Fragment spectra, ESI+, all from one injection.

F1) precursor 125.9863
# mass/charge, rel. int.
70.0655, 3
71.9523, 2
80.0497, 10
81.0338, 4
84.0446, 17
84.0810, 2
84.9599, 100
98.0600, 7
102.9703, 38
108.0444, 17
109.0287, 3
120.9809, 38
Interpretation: Probably not a sample metabolite as such: calcium adduct ion, CaC3H4NO2+. Eluted at 375 s.

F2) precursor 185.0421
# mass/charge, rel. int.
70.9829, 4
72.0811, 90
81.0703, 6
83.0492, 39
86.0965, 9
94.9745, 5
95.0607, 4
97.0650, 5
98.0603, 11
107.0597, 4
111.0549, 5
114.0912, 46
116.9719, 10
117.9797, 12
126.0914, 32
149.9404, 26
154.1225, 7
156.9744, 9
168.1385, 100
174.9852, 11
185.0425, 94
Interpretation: Low-mass fragments fit 83.0492 C5H7O+. Formula: undetermined. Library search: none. Eluted at 401 s.

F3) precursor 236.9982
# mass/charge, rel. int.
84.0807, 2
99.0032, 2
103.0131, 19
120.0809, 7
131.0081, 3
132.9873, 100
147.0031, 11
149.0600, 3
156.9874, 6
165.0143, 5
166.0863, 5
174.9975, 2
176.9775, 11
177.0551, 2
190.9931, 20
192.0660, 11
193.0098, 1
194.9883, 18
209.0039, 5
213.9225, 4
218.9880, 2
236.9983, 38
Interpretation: Precursor loses C2H2O to 194.9883, CH2O2 to 190.9931, C2H4O2 to 176.9775. Formula candidates: C7H10O5PS+ (score 0.13, explains 67%); C8H10ClO4S+ (score 0.10, explains 61%). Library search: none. Eluted at 360 s.

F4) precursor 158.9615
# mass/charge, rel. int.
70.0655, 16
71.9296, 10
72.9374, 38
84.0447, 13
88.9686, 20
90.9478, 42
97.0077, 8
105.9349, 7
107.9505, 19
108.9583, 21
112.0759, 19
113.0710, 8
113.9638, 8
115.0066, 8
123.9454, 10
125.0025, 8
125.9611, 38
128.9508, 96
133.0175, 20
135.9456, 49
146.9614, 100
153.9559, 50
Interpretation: Likely inorganic or metal-containing ion. Eluted at 370 s.

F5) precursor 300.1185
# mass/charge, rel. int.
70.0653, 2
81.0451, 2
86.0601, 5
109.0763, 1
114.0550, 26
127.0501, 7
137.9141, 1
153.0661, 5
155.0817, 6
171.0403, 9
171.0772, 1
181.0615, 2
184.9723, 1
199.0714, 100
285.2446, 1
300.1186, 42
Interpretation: Ion C12H18N3O6+, likely [M+H]+ of C12H17N3O6; structure open. Eluted at 373 s.
Assigned peaks: m/z 86.0601 C4H8NO+ | m/z 114.0550 C5H8NO2+ | m/z 127.0501 C5H7N2O2+ | m/z 153.0661 C7H9N2O2+ | m/z 155.0817 C7H11N2O2+ | m/z 171.0403 C6H7N2O4+ | m/z 199.0714 C8H11N2O4+ | m/z 300.1186 precursor

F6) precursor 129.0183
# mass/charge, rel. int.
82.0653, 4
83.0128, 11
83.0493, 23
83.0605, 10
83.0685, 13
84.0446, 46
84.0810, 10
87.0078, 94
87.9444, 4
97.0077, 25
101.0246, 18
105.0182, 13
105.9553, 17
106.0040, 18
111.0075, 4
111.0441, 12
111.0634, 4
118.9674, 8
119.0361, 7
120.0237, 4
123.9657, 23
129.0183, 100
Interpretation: Precursor loses CO to 101.0246, C2H2O to 87.0078, CH2O2 to 83.0128. Low-mass fragments fit 87.0078 C3H3O3+, 83.0128 C4H3O2+. Formula: undetermined. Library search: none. Eluted at 369 s.

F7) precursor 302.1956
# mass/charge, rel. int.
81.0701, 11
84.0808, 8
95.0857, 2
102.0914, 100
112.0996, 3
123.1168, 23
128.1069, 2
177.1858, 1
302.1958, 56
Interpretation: Tentatively CC1(C)CC(OC(=O)CCC(=O)O)CC(C)(C)N1CCO (C15H27NO5, [M+H]+). Eluted at 392 s.
Assigned peaks: m/z 81.0701 C6H9+ | m/z 84.0808 C5H10N+ | m/z 102.0914 C5H12NO+ | m/z 123.1168 C9H15+ | m/z 302.1958 precursor
Structure candidates for C15H27NO5 [M+H]+, most likely first: CC1(C)CC(OC(=O)CCC(=O)O)CC(C)(C)N1CCO 0.65 | CC1(C)CC(O)CC(C)(C)N1CCOC(=O)CCC(=O)O 0.05 | CCON1C(C)(C)CC(OC(=O)CCC(=O)O)CC1(C)C 0.04 | CC(O)N1C(C)(C)CC(OC(=O)CCC(=O)O)CC1(C)C 0.03 | not listed 0.23

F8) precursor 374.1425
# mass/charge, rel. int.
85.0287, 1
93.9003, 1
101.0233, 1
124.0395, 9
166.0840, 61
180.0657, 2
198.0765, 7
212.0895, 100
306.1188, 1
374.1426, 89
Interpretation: Best ion formula, uncertain: C14H25NNaO9+. This scan alone may not settle the call. Eluted at 374 s.
Assigned peaks: m/z 124.0395 C6H6NO2+ | m/z 166.0840 C7H13NNaO2+ | m/z 198.0765 C9H12NO4+ | m/z 212.0895 C8H15NNaO4+ | m/z 374.1426 precursor

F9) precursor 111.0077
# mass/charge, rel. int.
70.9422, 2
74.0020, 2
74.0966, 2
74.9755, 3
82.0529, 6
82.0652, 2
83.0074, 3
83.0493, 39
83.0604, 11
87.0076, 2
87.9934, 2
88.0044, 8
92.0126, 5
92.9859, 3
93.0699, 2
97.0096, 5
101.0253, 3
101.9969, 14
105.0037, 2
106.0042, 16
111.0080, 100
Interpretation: Ion formula C5H3O3+; adduct and structure open. May be an in-source fragment. Eluted at 365 s.

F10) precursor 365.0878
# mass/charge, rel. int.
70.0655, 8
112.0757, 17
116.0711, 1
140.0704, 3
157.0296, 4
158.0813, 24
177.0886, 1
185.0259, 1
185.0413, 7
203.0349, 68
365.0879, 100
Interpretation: Precursor loses C6H10O5 to 203.0349. Low-mass fragments fit 158.0813 C7H12NO3+, 70.0655 C4H8N+. Formula: undetermined. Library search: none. Eluted at 383 s.

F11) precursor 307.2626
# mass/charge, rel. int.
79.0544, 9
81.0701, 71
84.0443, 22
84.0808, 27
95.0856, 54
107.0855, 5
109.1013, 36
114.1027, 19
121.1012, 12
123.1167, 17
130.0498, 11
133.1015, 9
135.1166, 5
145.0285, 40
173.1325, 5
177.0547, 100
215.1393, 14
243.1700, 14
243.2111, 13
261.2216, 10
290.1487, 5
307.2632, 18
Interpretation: Precursor loses C2H6O to 261.2216. Low-mass fragments fit 133.1015 C10H13+, 123.1167 C9H15+, 121.1012 C9H13+, 114.1027 C5H12N3+, 109.1013 C8H13+, 107.0855 C8H11+, 95.0856 C7H11+, 84.0808 C5H10N+, 84.0443 C4H6NO+, 81.0701 C6H9+, 79.0544 C6H7+. Formula: undetermined. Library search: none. Eluted at 379 s.

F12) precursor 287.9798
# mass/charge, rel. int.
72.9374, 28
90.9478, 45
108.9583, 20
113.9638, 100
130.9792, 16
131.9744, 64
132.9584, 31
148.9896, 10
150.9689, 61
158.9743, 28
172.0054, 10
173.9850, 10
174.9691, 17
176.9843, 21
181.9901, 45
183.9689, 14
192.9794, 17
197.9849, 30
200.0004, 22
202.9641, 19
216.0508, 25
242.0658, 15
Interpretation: Likely inorganic or metal-containing ion. Eluted at 367 s.

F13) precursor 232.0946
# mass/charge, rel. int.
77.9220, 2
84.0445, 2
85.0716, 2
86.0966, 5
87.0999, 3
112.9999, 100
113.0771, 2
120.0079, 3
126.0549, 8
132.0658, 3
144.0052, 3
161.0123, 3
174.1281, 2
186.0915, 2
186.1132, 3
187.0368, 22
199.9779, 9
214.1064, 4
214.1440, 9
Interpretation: Precursor loses C2H7N to 187.0368. Formula candidates: C6H19NO6P+ (score 0.11, explains 56%). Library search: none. Eluted at 371 s.

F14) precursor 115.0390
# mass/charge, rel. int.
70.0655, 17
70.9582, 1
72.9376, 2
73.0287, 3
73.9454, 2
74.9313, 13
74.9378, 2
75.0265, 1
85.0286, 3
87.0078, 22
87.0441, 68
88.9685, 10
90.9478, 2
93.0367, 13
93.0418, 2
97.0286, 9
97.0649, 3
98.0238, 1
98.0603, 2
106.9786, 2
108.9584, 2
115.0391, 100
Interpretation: Precursor loses H2O to 97.0286, CO to 87.0441, C2H4 to 87.0078. Low-mass fragments fit 97.0286 C5H5O2+, 87.0441 C4H7O2+, 87.0078 C3H3O3+. Formula: undetermined. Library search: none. Eluted at 383 s.

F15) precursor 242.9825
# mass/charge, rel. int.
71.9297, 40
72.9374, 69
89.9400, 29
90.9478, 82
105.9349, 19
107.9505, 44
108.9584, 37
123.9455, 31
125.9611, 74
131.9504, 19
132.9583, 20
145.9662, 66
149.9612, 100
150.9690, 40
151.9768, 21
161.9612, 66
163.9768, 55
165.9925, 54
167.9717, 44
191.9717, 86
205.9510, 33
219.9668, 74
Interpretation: Likely inorganic or metal-containing ion. Eluted at 366 s.

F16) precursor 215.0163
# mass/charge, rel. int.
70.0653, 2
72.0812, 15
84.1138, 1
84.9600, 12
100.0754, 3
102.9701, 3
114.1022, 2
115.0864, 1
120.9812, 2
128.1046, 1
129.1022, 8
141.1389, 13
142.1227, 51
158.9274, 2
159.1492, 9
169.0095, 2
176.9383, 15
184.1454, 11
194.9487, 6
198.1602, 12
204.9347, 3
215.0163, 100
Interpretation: Likely inorganic or metal-containing ion. This scan alone may not settle the call. Eluted at 402 s.

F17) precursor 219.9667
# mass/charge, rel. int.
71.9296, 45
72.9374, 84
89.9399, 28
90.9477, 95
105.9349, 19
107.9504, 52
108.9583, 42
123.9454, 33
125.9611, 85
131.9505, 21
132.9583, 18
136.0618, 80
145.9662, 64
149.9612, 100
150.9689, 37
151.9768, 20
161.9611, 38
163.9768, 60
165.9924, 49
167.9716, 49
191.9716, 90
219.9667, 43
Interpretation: Likely inorganic or metal-containing ion. Eluted at 367 s.

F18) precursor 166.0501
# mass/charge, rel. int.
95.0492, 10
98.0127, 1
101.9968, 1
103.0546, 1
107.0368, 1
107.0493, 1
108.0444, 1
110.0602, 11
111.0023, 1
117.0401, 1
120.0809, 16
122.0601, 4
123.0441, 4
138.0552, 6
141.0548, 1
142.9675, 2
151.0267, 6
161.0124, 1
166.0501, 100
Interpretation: Ion C8H8NO3+, likely [M+H]+ of C8H7NO3; structure open. Eluted at 368 s.
Assigned peaks: m/z 95.0492 C6H7O+ (C2HNO2 lost) | m/z 107.0493 C7H7O+ (CHNO2 lost) | m/z 108.0444 C6H6NO+ (C2H2O2 lost) | m/z 110.0602 C6H8NO+ (C2O2 lost) | m/z 122.0601 C7H8NO+ (CO2 lost) | m/z 123.0441 C7H7O2+ (HNCO lost) | m/z 138.0552 C7H8NO2+ (CO lost) | m/z 151.0267 C7H5NO3+• | m/z 166.0501 precursor
Structure candidates for C8H7NO3 [M+H]+, most likely first: Coixol, COc1ccc2nc(O)oc2c1 0.27 | 5-methoxy-3H-1,3-benzoxazol-2-one, COc1ccc2oc(=O)[nH]c2c1 0.11 | not listed 0.62

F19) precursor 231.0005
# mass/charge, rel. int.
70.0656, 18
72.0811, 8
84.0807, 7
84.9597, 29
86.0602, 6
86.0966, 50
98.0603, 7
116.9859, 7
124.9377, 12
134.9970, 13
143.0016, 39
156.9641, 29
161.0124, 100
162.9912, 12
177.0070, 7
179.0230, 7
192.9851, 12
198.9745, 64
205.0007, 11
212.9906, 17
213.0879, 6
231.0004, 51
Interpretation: Likely metal adduct ion. Eluted at 373 s.

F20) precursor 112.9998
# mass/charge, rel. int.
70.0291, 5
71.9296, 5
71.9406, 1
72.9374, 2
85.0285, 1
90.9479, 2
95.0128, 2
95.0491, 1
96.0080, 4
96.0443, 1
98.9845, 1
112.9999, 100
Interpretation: Best ion formula, uncertain: CH6O4P+. Eluted at 385 s.

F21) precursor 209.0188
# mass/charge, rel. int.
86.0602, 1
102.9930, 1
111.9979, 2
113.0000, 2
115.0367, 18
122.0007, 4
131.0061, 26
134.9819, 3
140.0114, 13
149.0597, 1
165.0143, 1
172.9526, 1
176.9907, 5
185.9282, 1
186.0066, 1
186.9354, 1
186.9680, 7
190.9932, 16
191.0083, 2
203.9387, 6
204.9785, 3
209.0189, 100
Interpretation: Ion C4H11NaO6P+, likely [M+Na]+ of C4H11O6P; structure open. Eluted at 369 s.

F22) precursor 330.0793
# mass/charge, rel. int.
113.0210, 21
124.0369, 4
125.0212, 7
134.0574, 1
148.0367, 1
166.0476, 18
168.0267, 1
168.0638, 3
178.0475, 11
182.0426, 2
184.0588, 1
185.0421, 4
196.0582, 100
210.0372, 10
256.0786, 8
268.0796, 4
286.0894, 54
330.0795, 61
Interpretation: Ion C11H17NNaO9+, likely [M+Na]+ of C11H17NO9; structure open. Another ion of the same compound would help confirm this. Eluted at 372 s.
Assigned peaks: m/z 113.0210 C3H6NaO3+ | m/z 124.0369 C4H7NNaO2+ | m/z 125.0212 C4H6NaO3+ | m/z 166.0476 C6H9NNaO3+ | m/z 178.0475 C7H9NNaO3+ | m/z 196.0582 C7H11NNaO4+ | m/z 210.0372 C7H9NNaO5+ | m/z 256.0786 C9H15NNaO6+ (C2H2O3 lost) | m/z 268.0796 C10H15NNaO6+ (CH2O3 lost) | m/z 286.0894 C10H17NNaO7+ (CO2 lost) | m/z 330.0795 precursor

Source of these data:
Species: Solanum lycopersicum
Instrument: Q Exactive
Method: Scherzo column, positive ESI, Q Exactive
Extract: methanol-water (1:1)
Time: 1 days post planting
Material: Seedling
Data set: Tomato Endophyte Positive Mode
